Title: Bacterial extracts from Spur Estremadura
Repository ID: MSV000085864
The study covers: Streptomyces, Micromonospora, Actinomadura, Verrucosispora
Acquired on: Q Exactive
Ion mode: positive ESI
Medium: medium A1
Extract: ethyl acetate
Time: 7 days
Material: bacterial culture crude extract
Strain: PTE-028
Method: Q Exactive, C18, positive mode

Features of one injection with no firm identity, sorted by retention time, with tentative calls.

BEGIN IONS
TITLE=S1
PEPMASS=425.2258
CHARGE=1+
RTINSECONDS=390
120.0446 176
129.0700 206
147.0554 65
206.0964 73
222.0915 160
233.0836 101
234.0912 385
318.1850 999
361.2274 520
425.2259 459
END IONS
Ranked ion formulas (unconfirmed): C25H33N2O2S+ 0.53. The first would be C25H32N2O2S as [M+H]+. Under C25H33N2O2S+: assigned ions: 361.2274 C24H29N2O+, 318.1850 C22H24NO+, 234.0912 C16H12NO+, 222.0915 C15H12NO+, 206.0964 C15H12N+, 147.0554 C8H7N2O+, 129.0700 C10H9+, 120.0446 C7H6NO+.

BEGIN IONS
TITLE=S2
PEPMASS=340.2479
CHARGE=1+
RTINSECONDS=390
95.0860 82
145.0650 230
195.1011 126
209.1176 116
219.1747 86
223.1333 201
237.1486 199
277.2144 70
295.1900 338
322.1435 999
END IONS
Best ion formula, uncertain: C19H34NO4+.
Peak assignments: 95.0860 C7H11+ | 145.0650 C10H9O+ | 195.1011 C11H15O3+ | 209.1176 C12H17O3+ | 219.1747 C15H23O+ | 223.1333 C13H19O3+ | 237.1486 C14H21O3+ | 295.1900 C17H27O4+ (loss of C2H7N)

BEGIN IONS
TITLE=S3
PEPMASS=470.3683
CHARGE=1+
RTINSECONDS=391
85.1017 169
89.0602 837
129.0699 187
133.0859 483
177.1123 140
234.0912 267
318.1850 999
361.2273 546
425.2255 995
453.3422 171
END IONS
The ion is C23H52NO8+. A better scan would help confirm this. Some main peaks are unassigned, so the spectrum may be mixed.

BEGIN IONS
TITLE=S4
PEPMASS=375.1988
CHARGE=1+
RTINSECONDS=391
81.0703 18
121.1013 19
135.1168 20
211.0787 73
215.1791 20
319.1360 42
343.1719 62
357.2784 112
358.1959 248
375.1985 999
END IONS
C22H31O3S+; most likely C22H30O3S as [M+H]+. No structure assigned.
Peak assignments: 81.0703 C6H9+ | 121.1013 C9H13+ | 135.1168 C10H15+ | 211.0787 C11H15O2S+ | 215.1791 C16H23+ | 319.1360 C18H23O3S+ (loss of C4H8) | 343.1719 C21H27O2S+ (loss of CH4O) | 358.1959 C22H30O2S+• | 375.1985 C22H31O3S+ (precursor)
Candidates for C22H30O3S [M+H]+, with the chance of each: Cc1cc(O)c(C(C)(C)C)cc1S(=O)c1cc(C(C)(C)C)c(O)cc1C (0.13) | Cc1cc(S(=O)c2cc(C)c(O)c(C(C)(C)C)c2)cc(C(C)(C)C)c1O (0.06) | other (0.81)

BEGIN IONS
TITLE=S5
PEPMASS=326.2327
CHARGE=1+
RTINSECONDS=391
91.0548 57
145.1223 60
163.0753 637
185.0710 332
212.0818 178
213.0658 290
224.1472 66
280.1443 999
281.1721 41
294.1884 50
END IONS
C18H32NO4+; most likely C18H28O4 as [M+NH4]+. No structure assigned. Some main peaks are unassigned, so the spectrum may be mixed.

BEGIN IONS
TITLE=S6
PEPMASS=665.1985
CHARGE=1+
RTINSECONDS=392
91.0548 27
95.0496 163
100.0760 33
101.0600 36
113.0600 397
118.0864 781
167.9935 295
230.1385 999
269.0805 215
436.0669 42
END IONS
Ranked ion formulas (unconfirmed): C21H37N4O20+ 0.17. Low-mass fragments fit 118.0864 C5H12NO2+, 113.0600 C6H9O2+, 95.0496 C6H7O+.

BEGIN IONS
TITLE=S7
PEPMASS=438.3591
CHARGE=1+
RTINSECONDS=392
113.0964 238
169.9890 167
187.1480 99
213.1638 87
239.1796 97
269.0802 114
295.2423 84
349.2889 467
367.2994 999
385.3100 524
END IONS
[M+NH4]+ of C26H44O4; a weak lead is CCC(=O)CCC(C)C1CCC2C3C(O)CC4CC(O)CCC4(C)C3CC(O)C12C or something close to it.
Peak assignments: 113.0964 C7H13O+ | 187.1480 C14H19+ | 213.1638 C16H21+ | 239.1796 C18H23+ | 349.2889 C26H37+ (loss of H11NO4) | 367.2994 C26H39O+ (loss of H9NO3) | 385.3100 C26H41O2+ (loss of 2 H2O + NH3)
Candidates for C26H44O4 [M+NH4]+, with the chance of each: CCC(=O)CCC(C)C1CCC2C3C(O)CC4CC(O)CCC4(C)C3CC(O)C12C (0.40) | CC(C=O)CC(C)C1CCC2C3C(O)C(C)C4CC(O)CCC4(C)C3CC(O)C12C (0.07) | CC(=O)CCC(C)C1CCC2C3C(O)CC4(C)CC(O)CCC4(C)C3CC(O)C12C (0.04) | CCC(=O)CCC(C)C1CCC2C3CC(O)C4CC(O)CCC4(C)C3CC(O)C12C (0.04) | other (0.45)

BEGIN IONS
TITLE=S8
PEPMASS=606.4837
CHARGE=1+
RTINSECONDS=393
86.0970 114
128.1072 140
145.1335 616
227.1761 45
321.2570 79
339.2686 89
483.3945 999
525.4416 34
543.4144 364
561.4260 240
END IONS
Ranked ion formulas (unconfirmed): C35H64N3O5+ 0.14. Precursor loses C2H7N to 561.4260. Low-mass fragments fit 128.1072 C7H14NO+, 86.0970 C5H12N+.

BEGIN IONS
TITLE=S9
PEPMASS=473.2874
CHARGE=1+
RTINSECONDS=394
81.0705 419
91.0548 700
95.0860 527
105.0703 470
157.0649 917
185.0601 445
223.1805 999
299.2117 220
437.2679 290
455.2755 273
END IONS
Best ion formula, uncertain: C26H42NaO6+. This ion alone may not settle the call.
Peak assignments: 81.0705 C6H9+ | 91.0548 C7H7+ | 95.0860 C7H11+ | 105.0703 C8H9+ | 157.0649 C11H9O+ | 185.0601 C12H9O2+ | 455.2755 C26H40NaO5+ (loss of H2O)

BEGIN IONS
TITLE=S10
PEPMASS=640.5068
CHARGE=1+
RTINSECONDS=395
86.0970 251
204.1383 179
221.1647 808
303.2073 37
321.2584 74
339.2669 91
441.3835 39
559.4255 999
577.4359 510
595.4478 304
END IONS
Precursor loses C2H7N to 595.4478. Low-mass fragments fit 86.0970 C5H12N+. Possible markers: 86.0970 (leucine or isoleucine immonium).

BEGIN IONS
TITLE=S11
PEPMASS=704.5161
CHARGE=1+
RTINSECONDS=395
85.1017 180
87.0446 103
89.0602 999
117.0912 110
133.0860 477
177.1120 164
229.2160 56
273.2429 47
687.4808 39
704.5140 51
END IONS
[M+NH4]+ of C34H70O13; a weak lead is CCCCCCCCCCOCCOCCOCCOCCOCCOCCOCCOCCOCCOCCOCCOCCO or something close to it.
Peak assignments: 85.1017 C6H13+ | 87.0446 C4H7O2+ | 89.0602 C4H9O2+ | 117.0912 C6H13O2+ | 133.0860 C6H13O3+ | 177.1120 C8H17O4+ | 229.2160 C14H29O2+ | 273.2429 C16H33O3+ | 704.5140 C34H74NO13+ (precursor)
Candidates for C34H70O13 [M+NH4]+, with the chance of each: CCCCCCCCCCOCCOCCOCCOCCOCCOCCOCCOCCOCCOCCOCCOCCO (0.54) | other (0.46)

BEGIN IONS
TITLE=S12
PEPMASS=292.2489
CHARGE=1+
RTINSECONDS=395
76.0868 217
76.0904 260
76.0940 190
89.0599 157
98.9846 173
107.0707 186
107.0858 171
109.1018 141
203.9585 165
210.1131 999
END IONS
Low-mass fragments fit 107.0707 C4H11O3+, 89.0599 C4H9O2+, 76.0868 C2H10N3+. Possible markers: 89.0599 (polyethylene glycol unit).

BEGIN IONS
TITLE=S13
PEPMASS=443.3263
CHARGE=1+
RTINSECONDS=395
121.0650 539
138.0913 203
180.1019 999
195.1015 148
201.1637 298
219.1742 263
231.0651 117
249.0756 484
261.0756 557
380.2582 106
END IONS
Low-mass fragments fit 121.0650 C8H9O+.

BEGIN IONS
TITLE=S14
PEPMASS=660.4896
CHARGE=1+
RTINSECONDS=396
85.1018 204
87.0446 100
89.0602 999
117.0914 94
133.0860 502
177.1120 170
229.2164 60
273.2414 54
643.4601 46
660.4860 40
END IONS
[M+NH4]+ of C32H66O12; a weak lead is CCCCCCCCCCOCCOCCOCCOCCOCCOCCOCCOCCOCCOCCOCCO or something close to it. Likely class: Organooxygen compounds.
Peak assignments: 85.1018 C6H13+ | 87.0446 C4H7O2+ | 89.0602 C4H9O2+ | 117.0914 C6H13O2+ | 133.0860 C6H13O3+ | 177.1120 C8H17O4+ | 229.2164 C14H29O2+ | 273.2414 C16H33O3+ | 643.4601 C32H67O12+ (loss of NH3) | 660.4860 C32H70NO12+ (precursor)
Candidates for C32H66O12 [M+NH4]+, with the chance of each: CCCCCCCCCCOCCOCCOCCOCCOCCOCCOCCOCCOCCOCCOCCO (0.59) | other (0.41)

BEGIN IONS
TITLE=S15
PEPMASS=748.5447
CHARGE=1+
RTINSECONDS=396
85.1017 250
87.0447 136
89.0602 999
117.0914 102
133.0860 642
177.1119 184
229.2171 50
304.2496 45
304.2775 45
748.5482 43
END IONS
[M+NH4]+ of C36H74O14; a weak lead is CCCCCCCCCCOCCOCCOCCOCCOCCOCCOCCOCCOCCOCCOCCOCCOCCO or something close to it.
Peak assignments: 85.1017 C6H13+ | 87.0447 C4H7O2+ | 89.0602 C4H9O2+ | 117.0914 C6H13O2+ | 133.0860 C6H13O3+ | 177.1119 C8H17O4+ | 229.2171 C14H29O2+ | 304.2496 C16H34NO4+ | 748.5482 C36H78NO14+ (precursor)
Candidates for C36H74O14 [M+NH4]+, with the chance of each: CCCCCCCCCCOCCOCCOCCOCCOCCOCCOCCOCCOCCOCCOCCOCCOCCO (0.57) | other (0.43)

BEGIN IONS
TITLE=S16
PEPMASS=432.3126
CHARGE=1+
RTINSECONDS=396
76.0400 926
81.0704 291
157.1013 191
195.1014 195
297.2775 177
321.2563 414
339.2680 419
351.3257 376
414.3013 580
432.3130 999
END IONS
[M+H-H2O]+ of C26H43NO5; probably glycodeoxycholic acid, CC(CCC(=O)NCC(=O)O)C1CCC2C3CCC4CC(O)CCC4(C)C3CC(O)C12C or a near isomer. Likely class: Steroids and steroid derivatives.
Peak assignments: 76.0400 C2H6NO2+ | 81.0704 C6H9+ | 157.1013 C12H13+ | 195.1014 C11H15O3+ | 297.2775 C19H37O2+ | 321.2563 C24H33+ | 339.2680 C24H35O+ (loss of C2H7NO3) | 414.3013 C26H40NO3+ (loss of H2O) | 432.3130 C26H42NO4+ (precursor)
Candidates for C26H43NO5 [M+H-H2O]+, with the chance of each: glycodeoxycholic acid, CC(CCC(=O)NCC(=O)O)C1CCC2C3CCC4CC(O)CCC4(C)C3CC(O)C12C (0.17) | Glycoursodeoxycholic acid, CC(CCC(=O)NCC(=O)O)C1CCC2C3C(O)CC4CC(O)CCC4(C)C3CCC12C (0.09) | Glycohyodeoxycholic acid, CC(CCC(=O)NCC(=O)O)C1CCC2C3CC(O)C4CC(O)CCC4(C)C3CCC12C (0.04) | other (0.70)

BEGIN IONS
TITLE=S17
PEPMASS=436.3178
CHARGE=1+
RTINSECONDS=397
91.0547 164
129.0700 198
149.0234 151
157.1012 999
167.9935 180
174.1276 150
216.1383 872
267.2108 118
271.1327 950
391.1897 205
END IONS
Best ion formula, uncertain: C24H42N3O4+.
Peak assignments: 91.0547 C7H7+ | 129.0700 C10H9+ | 149.0234 C8H5O3+ | 157.1012 C12H13+ | 174.1276 C12H16N+ | 216.1383 C14H18NO+

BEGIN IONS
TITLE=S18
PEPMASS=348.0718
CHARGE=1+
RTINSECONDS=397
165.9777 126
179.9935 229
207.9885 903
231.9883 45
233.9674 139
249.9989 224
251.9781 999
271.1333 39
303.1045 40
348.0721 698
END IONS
Ranked ion formulas (unconfirmed): C11H19NNaO8S+ 0.09; C17H18NO3S2+ 0.09.

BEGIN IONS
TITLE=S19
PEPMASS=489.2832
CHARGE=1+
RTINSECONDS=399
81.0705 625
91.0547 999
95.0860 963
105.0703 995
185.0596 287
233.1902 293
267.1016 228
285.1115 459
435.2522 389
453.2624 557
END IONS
Best ion formula, uncertain: C28H41O7+.
Peak assignments: 81.0705 C6H9+ | 91.0547 C7H7+ | 95.0860 C7H11+ | 105.0703 C8H9+ | 185.0596 C12H9O2+ | 233.1902 C16H25O+ | 267.1016 C17H15O3+ | 285.1115 C17H17O4+ | 435.2522 C28H35O4+ (loss of 3 H2O) | 453.2624 C28H37O5+ (loss of 2 H2O)

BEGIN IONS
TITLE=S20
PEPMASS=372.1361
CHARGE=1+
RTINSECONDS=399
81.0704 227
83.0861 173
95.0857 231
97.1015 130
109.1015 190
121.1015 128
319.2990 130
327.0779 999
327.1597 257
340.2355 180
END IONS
Ranked ion formulas (unconfirmed): C20H23NO4P+ 0.09. Precursor loses C2H7N to 327.0779. Low-mass fragments fit 121.1015 C9H13+, 109.1015 C8H13+, 97.1015 C7H13+, 95.0857 C7H11+, 83.0861 C6H11+, 81.0704 C6H9+.

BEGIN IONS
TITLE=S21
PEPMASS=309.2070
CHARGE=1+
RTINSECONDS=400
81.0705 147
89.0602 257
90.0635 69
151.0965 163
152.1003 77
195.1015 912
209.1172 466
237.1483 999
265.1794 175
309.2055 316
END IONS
Best ion formula, uncertain: C18H29O4+.
Peak assignments: 81.0705 C6H9+ | 151.0965 C6H15O4+ | 195.1015 C11H15O3+ | 209.1172 C12H17O3+ | 237.1483 C14H21O3+ (loss of C4H8O) | 265.1794 C16H25O3+ (loss of C2H4O) | 309.2055 C18H29O4+ (precursor)

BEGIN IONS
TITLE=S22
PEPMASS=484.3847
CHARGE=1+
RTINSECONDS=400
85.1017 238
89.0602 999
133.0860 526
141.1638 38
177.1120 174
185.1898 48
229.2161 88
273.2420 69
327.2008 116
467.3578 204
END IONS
[M+NH4]+ of C24H50O8; a weak lead is CCCCCCCCCCOCCOCCOCCOCCOCCOCCOCCO or something close to it. Likely class: Organooxygen compounds.
Peak assignments: 85.1017 C6H13+ | 89.0602 C4H9O2+ | 133.0860 C6H13O3+ | 177.1120 C8H17O4+ | 185.1898 C12H25O+ | 229.2161 C14H29O2+ | 327.2008 C14H31O8+ | 467.3578 C24H51O8+ (loss of NH3)
Candidates for C24H50O8 [M+NH4]+, with the chance of each: CCCCCCCCCCOCCOCCOCCOCCOCCOCCOCCO (0.66) | other (0.34)

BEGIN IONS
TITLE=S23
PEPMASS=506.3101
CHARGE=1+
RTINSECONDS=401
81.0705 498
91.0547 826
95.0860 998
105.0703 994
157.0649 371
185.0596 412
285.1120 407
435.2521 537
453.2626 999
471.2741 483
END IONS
Best ion formula, uncertain: C28H44NO7+.
Peak assignments: 81.0705 C6H9+ | 91.0547 C7H7+ | 95.0860 C7H11+ | 105.0703 C8H9+ | 157.0649 C11H9O+ | 185.0596 C12H9O2+ | 435.2521 C28H35O4+ (loss of H9NO3) | 453.2626 C28H37O5+ (loss of 2 H2O + NH3) | 471.2741 C28H39O6+ (loss of H2O + NH3)
Candidates for C28H40O7 [M+NH4]+, with the chance of each: Viscosalactone B, CC1=C(CO)C(=O)OC(C(C)C2CCC3C4CC5OC56C(O)C(O)CC(=O)C6(C)C4CCC23C)C1 (0.14) | other (0.86)

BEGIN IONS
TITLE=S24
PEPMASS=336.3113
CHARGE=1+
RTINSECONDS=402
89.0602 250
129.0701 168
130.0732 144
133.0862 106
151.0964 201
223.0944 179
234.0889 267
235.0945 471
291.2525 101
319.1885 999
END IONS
The ion is C18H42NO4+. A better scan would help confirm this. Some main peaks are unassigned, so the spectrum may be mixed.

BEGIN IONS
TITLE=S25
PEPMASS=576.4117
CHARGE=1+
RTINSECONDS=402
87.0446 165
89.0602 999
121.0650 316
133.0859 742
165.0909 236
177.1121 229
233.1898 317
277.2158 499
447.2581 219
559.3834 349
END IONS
[M+NH4]+ of C30H54O9; best candidate, uncertain: Anapoe-X-114, CC(C)(C)CC(C)(C)c1ccc(OCCOCCOCCOCCOCCOCCOCCOCCO)cc1.
Peak assignments: 87.0446 C4H7O2+ | 89.0602 C4H9O2+ | 121.0650 C8H9O+ | 133.0859 C6H13O3+ | 165.0909 C10H13O2+ | 177.1121 C8H17O4+ | 233.1898 C16H25O+ | 277.2158 C18H29O2+ | 447.2581 C22H39O9+ | 559.3834 C30H55O9+ (loss of NH3)
Candidates for C30H54O9 [M+NH4]+, with the chance of each: Anapoe-X-114, CC(C)(C)CC(C)(C)c1ccc(OCCOCCOCCOCCOCCOCCOCCOCCO)cc1 (0.53) | CCCCCCCCc1ccc(OCCOCCOCCOCCOCCOCCOCCOCCO)cc1 (0.11) | other (0.36)

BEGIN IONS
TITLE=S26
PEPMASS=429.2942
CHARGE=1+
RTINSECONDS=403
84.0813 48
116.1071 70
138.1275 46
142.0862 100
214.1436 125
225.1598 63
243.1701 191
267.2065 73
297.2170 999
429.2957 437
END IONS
C22H41N2O6+; most likely C22H40N2O6 as [M+H]+. No structure assigned.
Peak assignments: 84.0813 C5H10N+ | 116.1071 C6H14NO+ | 138.1275 C9H16N+ | 142.0862 C7H12NO2+ | 214.1436 C11H20NO3+ | 225.1598 C12H21N2O2+ | 243.1701 C12H23N2O3+ | 267.2065 C15H27N2O2+ | 297.2170 C16H29N2O3+ | 429.2957 C22H41N2O6+ (precursor)

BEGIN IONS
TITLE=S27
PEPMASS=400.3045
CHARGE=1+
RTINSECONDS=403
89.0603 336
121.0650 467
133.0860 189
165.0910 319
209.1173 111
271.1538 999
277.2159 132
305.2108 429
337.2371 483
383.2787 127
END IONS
[M+NH4]+ of C22H38O5; a weak lead is Triton X-45(n=4), CC(C)(C)CC(C)(C)c1ccc(OCCOCCOCCOCCO)cc1 or something close to it.
Peak assignments: 121.0650 C8H9O+ | 165.0910 C10H13O2+ | 209.1173 C12H17O3+ | 271.1538 C14H23O5+ | 305.2108 C19H29O3+ (loss of C3H13NO2) | 337.2371 C20H33O4+ (loss of C2H9NO) | 383.2787 C22H39O5+ (loss of NH3)
Candidates for C22H38O5 [M+NH4]+, with the chance of each: Triton X-45(n=4), CC(C)(C)CC(C)(C)c1ccc(OCCOCCOCCOCCO)cc1 (0.35) | other (0.65)

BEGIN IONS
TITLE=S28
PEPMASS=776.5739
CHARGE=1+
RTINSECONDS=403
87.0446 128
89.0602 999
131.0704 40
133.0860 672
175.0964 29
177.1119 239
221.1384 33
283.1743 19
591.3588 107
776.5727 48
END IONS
Best ion formula, uncertain: C38H82NO14+.
Peak assignments: 87.0446 C4H7O2+ | 89.0602 C4H9O2+ | 131.0704 C6H11O3+ | 133.0860 C6H13O3+ | 177.1119 C8H17O4+ | 591.3588 C26H55O14+ | 776.5727 C38H82NO14+ (precursor)
Candidates for C38H78O14 [M+NH4]+, with the chance of each: CCCCCCCCCCCCOCCOCCOCCOCCOCCOCCOCCOCCOCCOCCOCCOCCOCCO (0.42) | other (0.58)

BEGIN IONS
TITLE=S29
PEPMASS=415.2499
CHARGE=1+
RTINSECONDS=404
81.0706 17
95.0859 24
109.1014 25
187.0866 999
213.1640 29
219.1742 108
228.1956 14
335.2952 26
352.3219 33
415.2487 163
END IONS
Best ion formula, uncertain: C26H31N4O+.
Peak assignments: 187.0866 C11H11N2O+ | 219.1742 C15H23O+ | 415.2487 C26H31N4O+ (precursor)

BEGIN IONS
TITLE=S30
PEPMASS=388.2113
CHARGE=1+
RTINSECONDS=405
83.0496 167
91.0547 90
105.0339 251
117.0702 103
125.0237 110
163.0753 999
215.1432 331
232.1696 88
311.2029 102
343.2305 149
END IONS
Best ion formula, uncertain: C22H30NO5+.
Peak assignments: 83.0496 C5H7O+ | 91.0547 C7H7+ | 105.0339 C7H5O+ | 117.0702 C9H9+ | 125.0237 C6H5O3+ | 163.0753 C10H11O2+ | 215.1432 C15H19O+ | 232.1696 C15H22NO+
